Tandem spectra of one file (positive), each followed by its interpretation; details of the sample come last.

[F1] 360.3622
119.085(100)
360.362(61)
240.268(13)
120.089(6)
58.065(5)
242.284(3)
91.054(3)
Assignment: Tentatively (4-ethylphenyl)methyl-dimethyl-tetradecylazanium, CCCCCCCCCCCCCC[N+](C)(C)Cc1ccc(CC)cc1 or a related isomer (C25H46N, [M]+). Confidence 0.62. Retention 7.5 min.
Candidates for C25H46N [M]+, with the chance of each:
  0.62 (4-ethylphenyl)methyl-dimethyl-tetradecylazanium, CCCCCCCCCCCCCC[N+](C)(C)Cc1ccc(CC)cc1
  0.38 none of these
Assigned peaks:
  360.362: precursor
  240.268: C16H34N+ loss of C9H12
  119.085: C9H11+
  58.065: C3H8N+

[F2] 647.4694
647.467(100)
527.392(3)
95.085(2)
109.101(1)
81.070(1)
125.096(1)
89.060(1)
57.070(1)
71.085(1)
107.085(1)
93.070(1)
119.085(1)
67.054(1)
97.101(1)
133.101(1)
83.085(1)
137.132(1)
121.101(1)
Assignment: Likely formula C33H68O10 ([M+Na]+, ion C33H68NaO10+). Another ion of the same compound would help confirm this. Confidence 0.90. Retention 8.1 min.
Assigned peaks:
  647.467: precursor
  527.392: C28H56NaO7+ loss of C5H12O3
  137.132: C10H17+
  133.101: C10H13+
  125.096: C8H13O+
  121.101: C9H13+
  119.085: C9H11+
  109.101: C8H13+
  107.085: C8H11+
  97.101: C7H13+
  95.085: C7H11+
  93.070: C7H9+
  89.060: C4H9O2+
  83.085: C6H11+
  81.070: C6H9+
  71.085: C5H11+
  67.054: C5H7+
  57.070: C4H9+

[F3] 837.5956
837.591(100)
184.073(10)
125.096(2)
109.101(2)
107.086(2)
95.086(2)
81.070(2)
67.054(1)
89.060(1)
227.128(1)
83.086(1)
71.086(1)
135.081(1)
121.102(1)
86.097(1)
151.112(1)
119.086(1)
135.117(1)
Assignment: By mass alone: 135.117 C10H15+, 135.081 C9H11O+, 125.096 C8H13O+, 119.086 C9H11+, 109.101 C8H13+, 107.086 C8H11+, 95.086 C7H11+, 89.060 C4H9O2+, 86.097 C5H12N+, 83.086 C6H11+, 81.070 C6H9+, 71.086 C5H11+, 67.054 C5H7+. Retention 8.1 min.

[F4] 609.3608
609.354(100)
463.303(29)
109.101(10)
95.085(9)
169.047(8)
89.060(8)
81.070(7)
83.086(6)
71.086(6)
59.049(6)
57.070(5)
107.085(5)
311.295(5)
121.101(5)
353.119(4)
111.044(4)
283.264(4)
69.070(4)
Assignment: Neutral losses: C6H10O4 to 463.303. By mass alone: 121.101 C9H13+, 111.044 C6H7O2+, 109.101 C8H13+, 107.085 C8H11+, 95.085 C7H11+, 89.060 C4H9O2+, 83.086 C6H11+, 81.070 C6H9+, 71.086 C5H11+, 69.070 C5H9+, 59.049 C3H7O+, 57.070 C4H9+. Often a marker: 89.060 (polyethylene glycol unit); isomers are possible. Candidate ion formulas, none certain: C31H54NaO10+, score 0.34. Retention 8.2 min.

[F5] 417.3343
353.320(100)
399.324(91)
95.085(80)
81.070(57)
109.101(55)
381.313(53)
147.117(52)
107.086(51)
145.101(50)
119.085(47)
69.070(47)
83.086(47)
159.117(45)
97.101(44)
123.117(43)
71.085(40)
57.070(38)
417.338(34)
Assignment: Likely formula C27H44O3 ([M+H]+, ion C27H45O3+). Class: Steroids and steroid derivatives. Confidence 0.90. Retention 8.7 min.
Assigned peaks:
  417.338: precursor
  353.320: C26H41+ loss of CH2O2 + H2O
  159.117: C12H15+
  147.117: C11H15+
  145.101: C11H13+
  123.117: C9H15+
  119.085: C9H11+
  109.101: C8H13+
  107.086: C8H11+
  97.101: C7H13+
  95.085: C7H11+
  83.086: C6H11+
  81.070: C6H9+
  71.085: C5H11+
  69.070: C5H9+
  57.070: C4H9+

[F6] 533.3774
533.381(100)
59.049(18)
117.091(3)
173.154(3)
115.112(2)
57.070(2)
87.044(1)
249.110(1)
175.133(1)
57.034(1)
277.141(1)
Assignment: By mass alone: 173.154 C10H21O2+, 117.091 C6H13O2+, 115.112 C7H15O+, 87.044 C4H7O2+, 59.049 C3H7O+, 57.070 C4H9+, 57.034 C3H5O+. Retention 9.4 min.

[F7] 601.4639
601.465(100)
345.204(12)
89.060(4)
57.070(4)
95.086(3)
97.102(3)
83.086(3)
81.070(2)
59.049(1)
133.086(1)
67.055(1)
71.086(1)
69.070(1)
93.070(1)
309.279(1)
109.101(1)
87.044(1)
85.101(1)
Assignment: Likely formula C32H66O8 ([M+Na]+, ion C32H66NaO8+). Class: Organooxygen compounds. Another ion of the same compound would help confirm this. Confidence 0.91. Retention 9.4 min.
Assigned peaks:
  601.465: precursor
  309.279: C20H37O2+
  109.101: C8H13+
  97.102: C7H13+
  95.086: C7H11+
  93.070: C7H9+
  87.044: C4H7O2+
  85.101: C6H13+
  83.086: C6H11+
  81.070: C6H9+
  71.086: C5H11+
  69.070: C5H9+
  67.055: C5H7+
  59.049: C3H7O+
  57.070: C4H9+

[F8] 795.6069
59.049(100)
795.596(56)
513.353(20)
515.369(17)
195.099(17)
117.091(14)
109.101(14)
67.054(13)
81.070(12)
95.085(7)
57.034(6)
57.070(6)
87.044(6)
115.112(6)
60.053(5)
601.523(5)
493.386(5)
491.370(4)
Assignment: By mass alone: 117.091 C6H13O2+, 115.112 C7H15O+, 109.101 C8H13+, 95.085 C7H11+, 87.044 C4H7O2+, 81.070 C6H9+, 67.054 C5H7+, 59.049 C3H7O+, 57.070 C4H9+, 57.034 C3H5O+. Retention 11.1 min.

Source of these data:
Source given for the study: built environment
Mass spectrometer: Q Exactive
Sample metadata: surface location: buildingMap; setting: research building; material: plastic surface swab; method: C18 positive ESI Q Exactive Plus; extract: 50% ethanol
Data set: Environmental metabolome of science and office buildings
